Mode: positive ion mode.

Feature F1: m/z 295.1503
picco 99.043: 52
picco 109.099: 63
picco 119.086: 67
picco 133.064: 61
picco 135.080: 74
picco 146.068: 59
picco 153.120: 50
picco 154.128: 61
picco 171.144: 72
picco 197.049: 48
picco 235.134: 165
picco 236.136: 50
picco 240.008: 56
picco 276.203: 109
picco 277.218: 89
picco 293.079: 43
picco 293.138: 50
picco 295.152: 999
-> Tentative composition C14H24NaO5+. This scan alone may not settle the call. It comes off at 260 s.

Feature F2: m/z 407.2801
picco 147.110: 45
picco 161.131: 91
picco 169.101: 47 = C13H13+
picco 171.122: 44
picco 211.141: 60
picco 213.164: 54 = C16H21+
picco 257.153: 42
picco 259.170: 42 = C17H23O2+
picco 307.240: 185 = C23H31+
picco 308.246: 50
picco 318.228: 45
picco 325.255: 393
picco 326.260: 59
picco 335.236: 108 = C24H31O+ (H8O4 lost)
picco 343.261: 54 = C23H35O2+ (CH2O2 + H2O lost)
picco 353.249: 491
picco 354.251: 101
picco 371.258: 464 = C24H35O3+ (2 H2O lost)
picco 372.258: 161
picco 389.269: 999 = C24H37O4+ (H2O lost)
picco 390.272: 124
picco 407.282: 248 = C24H39O5+ (precursor)
-> Ion C24H39O5+, likely [M+H]+ of C24H38O5; structure open. This scan alone may not settle the call. It comes off at 260 s.

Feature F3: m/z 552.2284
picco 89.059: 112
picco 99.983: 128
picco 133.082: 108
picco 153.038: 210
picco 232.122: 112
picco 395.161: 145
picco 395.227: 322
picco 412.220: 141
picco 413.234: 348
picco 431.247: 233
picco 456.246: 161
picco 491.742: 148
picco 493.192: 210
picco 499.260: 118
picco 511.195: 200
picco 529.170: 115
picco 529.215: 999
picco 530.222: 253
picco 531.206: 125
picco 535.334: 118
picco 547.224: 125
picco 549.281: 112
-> Tentative composition C23H38NO14+. Some main peaks are unassigned, so the spectrum may be mixed. It comes off at 253 s.

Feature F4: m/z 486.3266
picco 89.055: 41
picco 133.087: 78
picco 143.106: 999 = C8H15O2+
picco 144.109: 94
picco 145.113: 52
picco 149.132: 39
picco 161.132: 49 = C12H17+
picco 273.218: 38
picco 275.187: 82
picco 283.089: 33
picco 351.425: 31
picco 357.280: 42
picco 382.123: 33
picco 383.177: 31
picco 430.317: 59
picco 436.188: 31
picco 441.468: 31
picco 469.301: 196 = C22H45O10+ (NH3 lost)
picco 470.302: 103
picco 483.232: 42
picco 483.344: 32
picco 486.331: 289 = C22H48NO10+ (precursor)
-> Tentative composition C22H48NO10+. This ion alone may not settle the call. It comes off at 256 s.

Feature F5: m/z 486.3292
picco 83.084: 44 = C6H11+
picco 143.107: 999 = C8H15O2+
picco 144.109: 91
picco 157.099: 47
picco 177.110: 95
picco 187.115: 44
picco 251.125: 42
picco 275.184: 53
picco 323.151: 55
picco 337.261: 51
picco 357.293: 45
picco 361.184: 70
picco 362.197: 61
picco 407.264: 42 = C20H39O8+ (C2H9NO2 lost)
picco 427.832: 42
picco 430.339: 47
picco 435.905: 61
picco 448.280: 42
picco 469.220: 49
picco 469.298: 110 = C22H45O10+ (NH3 lost)
picco 484.345: 61
picco 486.330: 169 = C22H48NO10+ (precursor)
-> Tentative composition C22H48NO10+. This ion alone may not settle the call. It comes off at 256 s.

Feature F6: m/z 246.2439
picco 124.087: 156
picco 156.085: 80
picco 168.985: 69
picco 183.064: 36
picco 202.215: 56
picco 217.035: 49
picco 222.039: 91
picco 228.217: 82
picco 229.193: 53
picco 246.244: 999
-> Composition C14H32NO2+; not identified further. This scan alone may not settle the call. It comes off at 261 s.

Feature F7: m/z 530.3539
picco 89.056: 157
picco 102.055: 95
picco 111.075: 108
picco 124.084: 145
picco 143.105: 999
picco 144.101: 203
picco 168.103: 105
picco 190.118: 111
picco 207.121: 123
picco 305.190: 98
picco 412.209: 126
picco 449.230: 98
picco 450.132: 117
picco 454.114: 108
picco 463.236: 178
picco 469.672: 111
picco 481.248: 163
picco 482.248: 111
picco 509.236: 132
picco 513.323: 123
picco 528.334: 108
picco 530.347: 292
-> Composition C24H52NO11+; not identified further. This scan alone may not settle the call. Some main peaks are unassigned, so the spectrum may be mixed. It comes off at 260 s.

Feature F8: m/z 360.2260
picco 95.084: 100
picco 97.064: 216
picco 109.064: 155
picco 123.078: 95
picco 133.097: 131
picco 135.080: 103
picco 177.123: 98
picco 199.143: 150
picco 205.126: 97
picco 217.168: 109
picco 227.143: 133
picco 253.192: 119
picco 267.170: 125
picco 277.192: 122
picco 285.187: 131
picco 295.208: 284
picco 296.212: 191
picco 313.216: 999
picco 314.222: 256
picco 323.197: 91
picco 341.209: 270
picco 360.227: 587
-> Formula: undetermined. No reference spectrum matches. It comes off at 257 s.

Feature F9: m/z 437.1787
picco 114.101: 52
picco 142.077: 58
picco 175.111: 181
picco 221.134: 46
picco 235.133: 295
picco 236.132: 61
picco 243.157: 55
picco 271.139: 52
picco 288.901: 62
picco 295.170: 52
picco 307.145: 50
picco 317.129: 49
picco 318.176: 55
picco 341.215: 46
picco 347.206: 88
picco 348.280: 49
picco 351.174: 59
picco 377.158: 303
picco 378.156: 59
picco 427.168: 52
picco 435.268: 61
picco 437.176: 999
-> Composition C20H30NaO9+; not identified further. This scan alone may not settle the call. It comes off at 255 s.

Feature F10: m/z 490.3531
picco 121.102: 40
picco 149.132: 47 = C11H17+
picco 161.134: 98
picco 175.152: 42
picco 215.177: 76
picco 255.211: 53 = C19H27+
picco 273.223: 81
picco 321.259: 62
picco 357.279: 646 = C24H37O2+
picco 358.280: 210
picco 375.295: 56
picco 376.288: 65
picco 384.299: 80
picco 392.307: 59
picco 393.316: 59 = C28H41O+ (CH7NO4 lost)
picco 412.323: 156 = C27H42NO2+ (C2H6O3 lost)
picco 430.328: 318 = C27H44NO3+ (C2H4O2 lost)
picco 431.338: 138 = C27H45NO3+•
picco 472.343: 67 = C29H46NO4+ (H2O lost)
picco 488.293: 48
picco 488.335: 110
picco 490.353: 999 = C29H48NO5+ (precursor)
-> Tentatively CC(CCC(=O)O)C1CCC2C3C(O)CC4CC(N5CCCC5C(=O)O)CCC4(C)C3CCC12C or a related isomer (C29H47NO5, [M+H]+). It comes off at 267 s.
Possible structures for C29H47NO5 [M+H]+ (probability): CC(CCC(=O)O)C1CCC2C3C(O)CC4CC(N5CCCC5C(=O)O)CCC4(C)C3CCC12C 0.29 | CC(CCC(=O)O)C1CCC2C3CCC4CC(N5CC(O)CC5C(=O)O)CCC4(C)C3CCC12C 0.04 | something else 0.67

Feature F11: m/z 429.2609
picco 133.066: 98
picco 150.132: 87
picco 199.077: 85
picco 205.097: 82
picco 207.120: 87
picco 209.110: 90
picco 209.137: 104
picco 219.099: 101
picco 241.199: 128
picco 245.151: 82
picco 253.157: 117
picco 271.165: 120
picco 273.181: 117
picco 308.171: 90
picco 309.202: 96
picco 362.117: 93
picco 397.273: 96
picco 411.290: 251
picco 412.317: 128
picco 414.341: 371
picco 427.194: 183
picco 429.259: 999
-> Tentative composition C24H38NaO5+. This scan alone may not settle the call. It comes off at 260 s.

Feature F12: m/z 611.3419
picco 81.029: 71
picco 150.091: 644 = C9H12NO+
picco 168.103: 898
picco 175.131: 74
picco 180.102: 71 = C10H14NO2+
picco 182.065: 71 = C5H12NO6+
picco 207.118: 69
picco 275.175: 545 = C16H23N2O2+
picco 293.187: 999 = C16H25N2O3+
picco 294.192: 207
picco 301.119: 69 = C16H17N2O4+
picco 414.266: 69
picco 447.235: 78 = C25H35O7+
picco 475.344: 71 = C30H43N4O+
picco 483.179: 71
picco 493.133: 69
picco 515.154: 90
picco 547.227: 99
picco 562.789: 83
picco 607.495: 92
picco 609.345: 147
picco 611.338: 640 = C33H47N4O7+ (precursor)
-> Ion C33H47N4O7+, likely [M+H]+ of C33H46N4O7; structure open. This scan alone may not settle the call. It comes off at 256 s.

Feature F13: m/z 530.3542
picco 89.059: 90 = C4H9O2+
picco 131.069: 62
picco 132.925: 73
picco 133.086: 119 = C6H13O3+
picco 138.114: 54
picco 143.106: 999 = C8H15O2+
picco 144.115: 219
picco 155.045: 47
picco 210.129: 46
picco 275.187: 47
picco 377.072: 60
picco 429.210: 64
picco 451.857: 119
picco 481.257: 86
picco 504.112: 49
picco 509.200: 46
picco 509.252: 52
picco 513.165: 47
picco 513.331: 296
picco 514.319: 53 = C23H48NO11+ (CH4 lost)
picco 515.337: 49
picco 530.357: 492 = C24H52NO11+ (precursor)
-> [M+NH4]+ of C24H48O11; best candidate, uncertain: CCCCCC(=O)OCCOCCOCCOCCOCCOCCOCCOCCOCCO. This scan alone may not settle the call. It comes off at 258 s.
Possible structures for C24H48O11 [M+NH4]+ (probability): CCCCCC(=O)OCCOCCOCCOCCOCCOCCOCCOCCOCCO 0.64 | something else 0.36

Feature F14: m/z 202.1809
picco 126.887: 104
picco 174.184: 446 = C10H24NO+ (CO lost)
picco 184.151: 48
picco 184.179: 118
picco 199.063: 60
picco 202.181: 999 = C11H24NO2+ (precursor)
-> Ion C11H24NO2+, likely [M+H]+ of C11H23NO2; structure open. It comes off at 262 s.

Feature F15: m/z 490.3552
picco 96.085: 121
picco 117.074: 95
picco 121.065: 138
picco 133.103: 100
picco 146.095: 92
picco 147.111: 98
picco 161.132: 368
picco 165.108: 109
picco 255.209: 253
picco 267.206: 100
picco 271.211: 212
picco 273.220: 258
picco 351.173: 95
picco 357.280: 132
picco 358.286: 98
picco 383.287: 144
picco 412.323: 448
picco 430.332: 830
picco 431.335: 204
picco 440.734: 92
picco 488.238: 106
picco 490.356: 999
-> Neutral losses: C2H4O2 to 430.332. Low-mass fragments fit 161.132 C12H17+, 121.065 C8H9O+. Formula: undetermined. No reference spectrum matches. It comes off at 257 s.

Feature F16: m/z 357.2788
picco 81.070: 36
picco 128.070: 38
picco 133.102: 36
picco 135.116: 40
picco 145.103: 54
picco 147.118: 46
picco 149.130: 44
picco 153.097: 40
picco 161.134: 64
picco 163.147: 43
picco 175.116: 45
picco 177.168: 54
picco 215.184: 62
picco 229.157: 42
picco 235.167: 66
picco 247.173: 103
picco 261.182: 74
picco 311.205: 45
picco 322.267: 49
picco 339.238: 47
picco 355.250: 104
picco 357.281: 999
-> Low-mass fragments fit 135.116 C10H15+, 81.070 C6H9+. Formula: undetermined. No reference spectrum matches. It comes off at 254 s.

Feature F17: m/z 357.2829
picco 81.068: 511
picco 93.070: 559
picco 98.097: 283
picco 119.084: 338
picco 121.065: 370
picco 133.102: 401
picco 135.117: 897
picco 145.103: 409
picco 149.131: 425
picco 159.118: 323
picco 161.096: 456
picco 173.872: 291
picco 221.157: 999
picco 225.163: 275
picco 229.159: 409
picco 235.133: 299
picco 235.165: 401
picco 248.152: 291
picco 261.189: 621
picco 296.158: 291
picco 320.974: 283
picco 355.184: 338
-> Low-mass fragments fit 135.117 C10H15+, 121.065 C8H9O+, 98.097 C6H12N+, 93.070 C7H9+. Formula: undetermined. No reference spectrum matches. It comes off at 255 s.

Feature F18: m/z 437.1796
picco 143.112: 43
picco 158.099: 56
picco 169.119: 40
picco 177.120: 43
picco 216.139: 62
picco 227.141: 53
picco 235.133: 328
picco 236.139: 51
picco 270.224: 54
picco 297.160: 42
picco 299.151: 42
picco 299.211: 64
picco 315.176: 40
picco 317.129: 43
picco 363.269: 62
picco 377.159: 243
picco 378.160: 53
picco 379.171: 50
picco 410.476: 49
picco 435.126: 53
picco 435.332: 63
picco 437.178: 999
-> Composition C20H30NaO9+; not identified further. This scan alone may not settle the call. It comes off at 255 s.

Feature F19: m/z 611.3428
picco 137.064: 77
picco 150.091: 471 = C9H12NO+
picco 151.063: 65
picco 166.092: 61
picco 168.102: 528 = C9H14NO2+
picco 169.104: 120
picco 180.105: 70
picco 199.127: 98
picco 216.136: 78
picco 226.113: 63
picco 233.162: 66
picco 275.177: 258 = C21H23+
picco 276.177: 120
picco 292.176: 71 = C13H26NO6+
picco 293.187: 999 = C19H23N3+•
picco 294.186: 101 = C20H24NO+
picco 343.166: 78
picco 413.250: 58
picco 465.917: 65
picco 538.313: 71 = C32H44NO6+ (CH3N3O lost)
picco 609.151: 58
picco 611.341: 384 = C33H47N4O7+ (precursor)
-> Ion C33H47N4O7+, likely [M+H]+ of C33H46N4O7; structure open. This scan alone may not settle the call. It comes off at 256 s.

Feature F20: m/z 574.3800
picco 89.059: 197 = C4H9O2+
picco 102.072: 54
picco 121.097: 86
picco 133.087: 144
picco 143.107: 900 = C8H15O2+
picco 144.108: 98
picco 169.082: 64
picco 187.130: 51
picco 272.174: 51
picco 283.165: 51
picco 290.137: 50 = C16H20NO4+
picco 297.162: 69 = C23H21+
picco 390.098: 52
picco 396.102: 51
picco 429.194: 55
picco 501.536: 50
picco 513.257: 58
picco 557.361: 109
picco 558.352: 76
picco 571.234: 71
picco 571.339: 54
picco 574.381: 999 = C26H56NO12+ (precursor)
-> Tentative composition C26H56NO12+. It comes off at 261 s.

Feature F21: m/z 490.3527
picco 121.064: 66 = C8H9O+
picco 135.116: 56 = C10H15+
picco 147.119: 55
picco 161.132: 91 = C12H17+
picco 200.159: 52
picco 201.160: 51
picco 215.180: 52
picco 255.212: 130
picco 256.221: 51
picco 273.225: 179
picco 321.255: 50
picco 357.237: 59
picco 357.279: 976 = C24H37O2+
picco 358.286: 191 = C24H38O2+•
picco 375.291: 58
picco 383.300: 72
picco 392.307: 86
picco 412.318: 98 = C27H42NO2+ (C2H6O3 lost)
picco 430.332: 309 = C27H44NO3+ (C2H4O2 lost)
picco 431.340: 101 = C27H45NO3+•
picco 432.342: 51
picco 490.353: 999 = C29H48NO5+ (precursor)
-> Tentatively CC(CCC(=O)O)C1CCC2C3C(O)CC4CC(N5CCCC5C(=O)O)CCC4(C)C3CCC12C or a related isomer (C29H47NO5, [M+H]+). It comes off at 266 s.
Possible structures for C29H47NO5 [M+H]+ (probability): CC(CCC(=O)O)C1CCC2C3C(O)CC4CC(N5CCCC5C(=O)O)CCC4(C)C3CCC12C 0.35 | something else 0.65

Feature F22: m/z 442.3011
picco 95.906: 45
picco 133.086: 52 = C6H13O3+
picco 143.107: 999 = C8H15O2+
picco 187.134: 50
picco 199.126: 58
picco 263.128: 60
picco 269.213: 61
picco 289.223: 58
picco 297.209: 53
picco 308.120: 45
picco 323.216: 45
picco 342.301: 50
picco 343.134: 50
picco 361.116: 48
picco 392.239: 50
picco 410.969: 63
picco 425.274: 276 = C20H41O9+ (NH3 lost)
picco 428.317: 71
picco 438.290: 50
picco 439.305: 98
picco 440.170: 56
picco 440.311: 197
-> [M+NH4]+ of C20H40O9; best candidate, uncertain: CCCCCC(=O)OCCOCCOCCOCCOCCOCCOCCO. This scan alone may not settle the call. It comes off at 253 s.
Possible structures for C20H40O9 [M+NH4]+ (probability): CCCCCC(=O)OCCOCCOCCOCCOCCOCCOCCO 0.68 | something else 0.32

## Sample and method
Organism or sample type: Homo sapiens
Mass spectrometer: maXis
Study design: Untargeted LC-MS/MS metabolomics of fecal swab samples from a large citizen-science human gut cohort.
Material: feces
Extract: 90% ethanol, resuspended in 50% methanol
Clinical group: unhealthy (not otherwise specified)
Title: AmericanGut3K dataset
